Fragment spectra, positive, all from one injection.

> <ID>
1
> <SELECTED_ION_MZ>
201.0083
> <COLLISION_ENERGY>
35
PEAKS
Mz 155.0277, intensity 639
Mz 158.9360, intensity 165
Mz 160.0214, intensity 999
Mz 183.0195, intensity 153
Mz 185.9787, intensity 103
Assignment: Reads as inorganic or metal-containing ion. A better scan would help confirm this. RT = 81 s

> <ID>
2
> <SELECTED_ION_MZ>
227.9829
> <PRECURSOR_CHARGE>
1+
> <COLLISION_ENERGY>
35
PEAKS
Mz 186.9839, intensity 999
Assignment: Reads as inorganic or metal-containing ion. A better scan would help confirm this. RT = 81 s

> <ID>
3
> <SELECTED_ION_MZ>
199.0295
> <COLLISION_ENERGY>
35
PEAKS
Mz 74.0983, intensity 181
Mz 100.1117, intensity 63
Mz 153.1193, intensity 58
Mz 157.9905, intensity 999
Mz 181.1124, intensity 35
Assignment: Reads as inorganic or metal-containing ion. A better scan would help confirm this. RT = 82 s

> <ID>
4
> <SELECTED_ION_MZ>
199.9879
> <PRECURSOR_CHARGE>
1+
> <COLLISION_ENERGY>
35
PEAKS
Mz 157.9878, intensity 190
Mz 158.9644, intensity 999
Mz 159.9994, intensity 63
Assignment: Reads as inorganic or metal-containing ion. RT = 83 s

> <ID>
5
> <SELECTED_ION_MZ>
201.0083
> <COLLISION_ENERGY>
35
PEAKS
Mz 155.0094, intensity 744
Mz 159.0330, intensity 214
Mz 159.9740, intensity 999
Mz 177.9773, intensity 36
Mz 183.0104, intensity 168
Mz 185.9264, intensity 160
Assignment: Reads as inorganic or metal-containing ion. A better scan would help confirm this. RT = 83 s

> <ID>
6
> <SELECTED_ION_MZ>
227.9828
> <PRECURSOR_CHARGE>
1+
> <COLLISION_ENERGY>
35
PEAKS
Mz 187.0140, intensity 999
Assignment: Reads as inorganic or metal-containing ion. A better scan would help confirm this. RT = 84 s

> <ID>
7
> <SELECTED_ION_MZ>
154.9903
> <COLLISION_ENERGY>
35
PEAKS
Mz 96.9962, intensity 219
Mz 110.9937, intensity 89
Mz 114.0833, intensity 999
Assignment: Reads as inorganic or metal-containing ion. A better scan would help confirm this. RT = 84 s

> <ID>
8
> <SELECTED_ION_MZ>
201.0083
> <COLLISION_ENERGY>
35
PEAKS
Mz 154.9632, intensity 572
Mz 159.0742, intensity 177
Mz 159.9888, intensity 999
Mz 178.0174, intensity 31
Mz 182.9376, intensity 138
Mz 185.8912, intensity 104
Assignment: Reads as inorganic or metal-containing ion. A better scan would help confirm this. RT = 86 s

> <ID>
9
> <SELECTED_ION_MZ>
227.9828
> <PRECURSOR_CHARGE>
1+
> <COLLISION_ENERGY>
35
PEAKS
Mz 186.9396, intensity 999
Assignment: Reads as inorganic or metal-containing ion. A better scan would help confirm this. RT = 86 s

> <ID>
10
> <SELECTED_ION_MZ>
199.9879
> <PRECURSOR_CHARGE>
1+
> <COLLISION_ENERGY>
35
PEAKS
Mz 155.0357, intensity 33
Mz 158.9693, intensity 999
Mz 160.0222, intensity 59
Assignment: Reads as inorganic or metal-containing ion. RT = 88 s

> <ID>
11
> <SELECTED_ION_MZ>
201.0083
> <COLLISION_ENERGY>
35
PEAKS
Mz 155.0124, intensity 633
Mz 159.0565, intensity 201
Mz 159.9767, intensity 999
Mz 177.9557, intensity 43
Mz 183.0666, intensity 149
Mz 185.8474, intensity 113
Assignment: Reads as inorganic or metal-containing ion. A better scan would help confirm this. RT = 88 s

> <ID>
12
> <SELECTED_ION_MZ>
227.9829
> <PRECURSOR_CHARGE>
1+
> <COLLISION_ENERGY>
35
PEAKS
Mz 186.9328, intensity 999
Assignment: Reads as inorganic or metal-containing ion. RT = 88 s

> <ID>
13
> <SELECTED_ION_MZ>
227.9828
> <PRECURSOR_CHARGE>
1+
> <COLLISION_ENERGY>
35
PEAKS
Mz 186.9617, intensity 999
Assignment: Reads as inorganic or metal-containing ion. A better scan would help confirm this. RT = 90 s

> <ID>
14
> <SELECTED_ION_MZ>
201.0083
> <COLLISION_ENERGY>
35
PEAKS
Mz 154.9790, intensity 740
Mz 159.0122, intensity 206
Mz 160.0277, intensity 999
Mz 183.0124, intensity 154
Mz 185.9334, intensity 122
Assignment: Reads as inorganic or metal-containing ion. A better scan would help confirm this. RT = 91 s

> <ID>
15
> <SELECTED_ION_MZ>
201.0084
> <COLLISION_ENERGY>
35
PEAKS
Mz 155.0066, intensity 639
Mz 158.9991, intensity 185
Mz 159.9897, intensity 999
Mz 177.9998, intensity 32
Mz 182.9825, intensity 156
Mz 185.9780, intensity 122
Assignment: Reads as inorganic or metal-containing ion. A better scan would help confirm this. RT = 92 s

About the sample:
Listed for the study as a whole: Physcomitrium patens, blank sample
MS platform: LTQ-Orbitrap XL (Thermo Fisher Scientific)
Sample metadata: tissue: gametophore; organism: Physcomitrium patens; treatment: 18O treatment
Study: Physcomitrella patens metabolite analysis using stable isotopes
